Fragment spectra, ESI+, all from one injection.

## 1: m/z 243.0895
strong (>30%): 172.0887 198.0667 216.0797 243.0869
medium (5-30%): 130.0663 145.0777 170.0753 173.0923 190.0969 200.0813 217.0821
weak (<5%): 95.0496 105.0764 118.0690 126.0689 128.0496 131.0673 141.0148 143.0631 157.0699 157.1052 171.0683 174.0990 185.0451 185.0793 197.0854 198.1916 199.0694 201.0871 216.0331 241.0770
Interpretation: Precursor loses HCN to 216.0797. Small ions: 130.0663 C9H8N+. Eluted at 199 s.

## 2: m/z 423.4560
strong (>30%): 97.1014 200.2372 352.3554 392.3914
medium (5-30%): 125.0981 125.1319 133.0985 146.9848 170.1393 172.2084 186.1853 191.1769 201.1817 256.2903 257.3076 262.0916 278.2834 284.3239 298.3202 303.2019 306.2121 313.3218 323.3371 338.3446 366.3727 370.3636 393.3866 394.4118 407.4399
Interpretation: Ion formula probably C29H59O+. Some main peaks are unassigned, so the spectrum may be mixed. Eluted at 590 s.

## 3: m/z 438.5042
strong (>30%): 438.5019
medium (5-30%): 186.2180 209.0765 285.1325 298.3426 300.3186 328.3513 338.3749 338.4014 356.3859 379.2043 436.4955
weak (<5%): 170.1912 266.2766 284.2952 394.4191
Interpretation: Ion formula probably C30H64N+. A better scan would help confirm this. Eluted at 674 s.

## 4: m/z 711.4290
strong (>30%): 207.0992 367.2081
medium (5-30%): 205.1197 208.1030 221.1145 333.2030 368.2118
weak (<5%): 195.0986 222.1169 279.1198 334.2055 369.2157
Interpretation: Ion formula probably C36H64NaO12+. Estimated probability 0.63. Eluted at 315 s.
Annotated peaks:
  205.1197 C11H18NaO2+
  207.0992 C10H16NaO3+
  221.1145 C11H18NaO3+
  333.2030 C18H30NaO4+

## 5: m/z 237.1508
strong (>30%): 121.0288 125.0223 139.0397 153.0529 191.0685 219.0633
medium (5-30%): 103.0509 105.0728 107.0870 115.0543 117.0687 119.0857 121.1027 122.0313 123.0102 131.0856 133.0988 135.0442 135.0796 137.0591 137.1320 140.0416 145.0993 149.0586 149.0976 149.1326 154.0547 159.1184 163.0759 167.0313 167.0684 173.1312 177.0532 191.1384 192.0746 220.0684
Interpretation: Small ions: 139.0397 C7H7O3+. Eluted at 233 s.

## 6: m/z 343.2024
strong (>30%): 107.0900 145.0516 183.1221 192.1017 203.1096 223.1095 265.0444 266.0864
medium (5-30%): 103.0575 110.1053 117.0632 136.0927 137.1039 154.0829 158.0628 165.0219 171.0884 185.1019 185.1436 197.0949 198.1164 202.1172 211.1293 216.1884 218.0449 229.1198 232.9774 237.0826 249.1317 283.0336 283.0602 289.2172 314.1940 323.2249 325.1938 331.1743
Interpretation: Precursor loses H2O to 325.1938. Eluted at 226 s.

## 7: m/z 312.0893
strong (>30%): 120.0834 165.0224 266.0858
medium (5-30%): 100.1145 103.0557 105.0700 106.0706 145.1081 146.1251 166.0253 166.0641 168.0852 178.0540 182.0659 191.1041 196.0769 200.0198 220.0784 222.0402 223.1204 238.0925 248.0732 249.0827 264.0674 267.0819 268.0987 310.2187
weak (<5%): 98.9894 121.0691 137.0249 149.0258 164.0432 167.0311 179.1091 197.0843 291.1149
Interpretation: Ion formula probably C14H18NO5S+. Estimated probability 0.59. Eluted at 224 s.
Annotated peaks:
  98.9894 C4H3OS+
  105.0700 C8H9+
  121.0691 C5H13OS+ loss of C9H5NO4
  165.0224 C5H9O4S+ loss of C9H9NO
  168.0852 C9H14NS+ loss of C5H4O5
  178.0540 C6H12NO3S+ loss of C8H6O2
  220.0784 C12H14NOS+ loss of C2H4O4
  222.0402 C10H8NO5+ loss of C4H10S
  248.0732 C13H14NO2S+ loss of CH2O2 + H2O
  266.0858 C13H16NO3S+ loss of CH2O2

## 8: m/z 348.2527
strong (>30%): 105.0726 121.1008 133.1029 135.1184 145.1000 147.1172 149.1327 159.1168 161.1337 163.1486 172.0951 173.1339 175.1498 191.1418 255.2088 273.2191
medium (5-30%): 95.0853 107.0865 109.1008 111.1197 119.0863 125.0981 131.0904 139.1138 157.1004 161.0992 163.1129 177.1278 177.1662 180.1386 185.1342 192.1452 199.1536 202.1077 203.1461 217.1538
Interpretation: Small ions: 163.1486 C12H19+, 163.1129 C11H15O+, 161.1337 C12H17+, 159.1168 C12H15+, 149.1327 C11H17+, 147.1172 C11H15+, 121.1008 C9H13+, 119.0863 C9H11+, 109.1008 C8H13+, 107.0865 C8H11+, 95.0853 C7H11+. Eluted at 292 s.

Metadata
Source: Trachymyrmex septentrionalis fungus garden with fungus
Instrument: maXis
Sample metadata: method: C18 reverse phase, ESI positive, maXis Q-TOF; material: fungus garden; strain: JKS1884; extract: dichloromethane-methanol 2:1
Project: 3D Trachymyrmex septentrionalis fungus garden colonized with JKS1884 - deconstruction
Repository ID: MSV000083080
